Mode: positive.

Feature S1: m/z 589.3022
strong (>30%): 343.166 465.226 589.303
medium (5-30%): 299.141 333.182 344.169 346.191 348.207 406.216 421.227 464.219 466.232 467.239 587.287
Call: [M+H]+ of C33H40N4O6; best candidate, uncertain: C=CC1=C(C)C(CC2=NC(=Cc3[nH]c(CC4NC(=O)C(C)=C4CC)c(C)c3CCC(=O)O)C(CCC(=O)O)=C2C)NC1=O. Class: Tetrapyrroles and derivatives. Estimated probability 0.54. tR 245 s.
Chance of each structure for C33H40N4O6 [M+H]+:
  C=CC1=C(C)C(CC2=NC(=Cc3[nH]c(CC4NC(=O)C(C)=C4CC)c(C)c3CCC(=O)O)C(CCC(=O)O)=C2C)NC1=O (0.54)
  none of these (0.46)
Annotated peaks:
  m/z 343.166 C19H23N2O4+
  m/z 346.191 C22H24N3O+
  m/z 348.207 C22H26N3O+
  m/z 406.216 C29H28NO+
  m/z 421.227 C29H29N2O+
  m/z 465.226 C28H33O6+
  m/z 466.232 C26H32N3O5+
  m/z 589.303 C33H41N4O6+ (precursor)

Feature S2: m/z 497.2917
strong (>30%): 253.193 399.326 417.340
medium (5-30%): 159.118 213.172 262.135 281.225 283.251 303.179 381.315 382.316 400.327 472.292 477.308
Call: Composition C27H45O6S+; not identified further. A better scan would help confirm this. tR 246 s.

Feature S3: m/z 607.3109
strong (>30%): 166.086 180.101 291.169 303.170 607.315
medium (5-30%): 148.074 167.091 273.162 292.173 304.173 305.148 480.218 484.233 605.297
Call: Best ion formula, uncertain: C33H43N4O7+. Estimated probability 0.88. tR 248 s.
Annotated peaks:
  m/z 166.086 C9H12NO2+
  m/z 180.101 C10H14NO2+
  m/z 273.162 C21H21+
  m/z 291.169 C16H23N2O3+
  m/z 303.170 C17H23N2O3+
  m/z 480.218 C31H30NO4+
  m/z 484.233 C27H34NO7+
  m/z 607.315 C33H43N4O7+ (precursor)

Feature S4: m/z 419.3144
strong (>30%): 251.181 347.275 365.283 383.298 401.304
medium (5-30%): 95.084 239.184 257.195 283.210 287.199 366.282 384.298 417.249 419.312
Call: Best ion formula, uncertain: C26H43O4+. tR 249 s.

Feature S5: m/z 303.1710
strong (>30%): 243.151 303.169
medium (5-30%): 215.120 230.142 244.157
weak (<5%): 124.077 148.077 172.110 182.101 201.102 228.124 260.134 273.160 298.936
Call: [M+H]+ of C17H22N2O3; a weak lead is CCC1=C(C)C(=O)NC1=Cc1[nH]c(C)c(CCC(=O)O)c1C or something close to it. Estimated probability 0.50. tR 249 s.
Chance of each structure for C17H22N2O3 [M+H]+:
  CCC1=C(C)C(=O)NC1=Cc1[nH]c(C)c(CCC(=O)O)c1C (0.09)
  CCC1=C(C)C(=Cc2[nH]cc(CCC(=O)OC)c2C)NC1=O (0.05)
  CCC1=C(CC)C(=Cc2[nH]cc(CCC(=O)O)c2C)NC1=O (0.04)
  none of these (0.82)
Annotated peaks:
  m/z 124.077 C7H10NO+
  m/z 201.102 C12H13N2O+
  m/z 243.151 C15H19N2O+ (loss of C2H4O2)
  m/z 273.160 C16H21N2O2+ (loss of CH2O)
  m/z 303.169 C17H23N2O3+ (precursor)

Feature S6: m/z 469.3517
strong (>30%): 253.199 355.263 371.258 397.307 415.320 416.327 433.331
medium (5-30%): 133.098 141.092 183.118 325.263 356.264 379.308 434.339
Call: Best ion formula, uncertain: C27H49O6+. Estimated probability 0.57. tR 250 s.
Chance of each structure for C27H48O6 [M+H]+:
  CC(CO)CCCC(C)C1C(O)C(O)C2C3C(O)C(O)C4CC(O)CCC4(C)C3CCC12C (0.14)
  CC(CO)CCCC(C)C1C(O)C(O)C2C3CC(O)C4(O)CC(O)CCC4(C)C3CCC12C (0.07)
  Scymnol, CC(CCC(O)C(CO)CO)C1CCC2C3C(O)CC4CC(O)CCC4(C)C3CC(O)C12C (0.07)
  5alpha-cholestane-3beta,4beta,6beta,8,15beta,24-hexaol, CC(C)C(O)CCC(C)C1CC(O)C2C1(C)CCC1C3(C)CCC(O)C(O)C3C(O)CC12O (0.04)
  none of these (0.68)
Annotated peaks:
  m/z 141.092 C8H13O2+
  m/z 355.263 C24H35O2+
  m/z 371.258 C24H35O3+ (loss of C3H14O3)
  m/z 379.308 C20H43O6+ (loss of C7H6)
  m/z 397.307 C27H41O2+ (loss of H8O4)
  m/z 415.320 C27H43O3+ (loss of 3 H2O)
  m/z 433.331 C27H45O4+ (loss of 2 H2O)

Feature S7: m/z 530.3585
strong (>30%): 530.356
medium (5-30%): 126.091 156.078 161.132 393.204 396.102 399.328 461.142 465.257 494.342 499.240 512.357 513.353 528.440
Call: Best ion formula, uncertain: C30H48N3O5+. A better scan would help confirm this. tR 250 s.

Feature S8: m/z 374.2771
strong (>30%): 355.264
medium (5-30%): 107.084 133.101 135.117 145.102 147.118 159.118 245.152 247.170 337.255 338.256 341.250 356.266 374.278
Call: Fragments with one fitting formula: 159.118 C12H15+, 147.118 C11H15+, 145.102 C11H13+, 135.117 C10H15+, 133.101 C10H13+. Formula: undetermined. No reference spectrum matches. tR 252 s.

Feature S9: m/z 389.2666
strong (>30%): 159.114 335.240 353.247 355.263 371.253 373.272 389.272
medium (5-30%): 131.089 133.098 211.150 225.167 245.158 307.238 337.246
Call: Best ion formula, uncertain: C24H37O4+. tR 253 s.

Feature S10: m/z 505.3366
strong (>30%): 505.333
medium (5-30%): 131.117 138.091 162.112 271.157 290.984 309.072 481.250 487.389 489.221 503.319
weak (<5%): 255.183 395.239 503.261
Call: Composition C24H50NaO9+; not identified further. This ion alone may not settle the call. tR 254 s.

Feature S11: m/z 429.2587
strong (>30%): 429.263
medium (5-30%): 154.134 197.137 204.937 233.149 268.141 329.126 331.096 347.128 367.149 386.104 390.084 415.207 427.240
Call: Best ion formula, uncertain: C24H38NaO5+. A better scan would help confirm this. tR 255 s.

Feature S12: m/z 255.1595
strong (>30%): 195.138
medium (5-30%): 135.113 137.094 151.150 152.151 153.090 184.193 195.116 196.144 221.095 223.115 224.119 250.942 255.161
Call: Best ion formula, uncertain: C14H23O4+. Some main peaks are unassigned, so the spectrum may be mixed. tR 259 s.

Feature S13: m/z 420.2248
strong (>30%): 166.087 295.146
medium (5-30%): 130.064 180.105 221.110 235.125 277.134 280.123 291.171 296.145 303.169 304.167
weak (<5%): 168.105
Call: Best ion formula, uncertain: C25H30N3O3+. Estimated probability 0.61. tR 261 s.
Annotated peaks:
  m/z 130.064 C9H8N+
  m/z 166.087 C9H12NO2+
  m/z 235.125 C16H15N2+
  m/z 277.134 C18H17N2O+
  m/z 291.171 C16H23N2O3+
  m/z 296.145 C22H18N+
  m/z 303.169 C17H23N2O3+
  m/z 304.167 C16H22N3O3+

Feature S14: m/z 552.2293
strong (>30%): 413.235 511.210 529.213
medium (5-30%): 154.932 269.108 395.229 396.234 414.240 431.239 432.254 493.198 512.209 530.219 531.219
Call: Formula: undetermined. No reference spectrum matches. tR 263 s.

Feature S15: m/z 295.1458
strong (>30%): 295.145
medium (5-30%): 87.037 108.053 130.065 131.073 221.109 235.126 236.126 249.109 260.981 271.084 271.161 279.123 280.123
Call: Best ion formula, uncertain: C18H19N2O2+. tR 263 s.

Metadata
Species: Homo sapiens
MS platform: impact
Preparation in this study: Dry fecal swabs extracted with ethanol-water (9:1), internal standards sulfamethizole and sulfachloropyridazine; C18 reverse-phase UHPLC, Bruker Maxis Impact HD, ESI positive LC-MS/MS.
Sample: method: C18 reverse phase, ESI positive, Maxis Impact HD; material: feces; extract: ethanol-water (9:1); clinical group: healthy; time: day 18
Study: Malawi Legume Study
MassIVE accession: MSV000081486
